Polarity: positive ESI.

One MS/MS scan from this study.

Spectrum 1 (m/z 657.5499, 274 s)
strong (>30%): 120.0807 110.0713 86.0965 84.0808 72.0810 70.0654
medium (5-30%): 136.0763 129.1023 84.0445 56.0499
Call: Low-mass fragments fit 136.0763 C8H10NO+, 129.1023 C6H13N2O+, 120.0807 C8H10N+, 110.0713 C5H8N3+, 86.0965 C5H12N+, 84.0808 C5H10N+, 84.0445 C4H6NO+, 72.0810 C4H10N+, 70.0654 C4H8N+, 56.0499 C3H6N+. Commonly read as 136.0763 (tyrosine immonium), 120.0807 (phenylalanine immonium), 110.0713 (histidine immonium), though other structures fit.
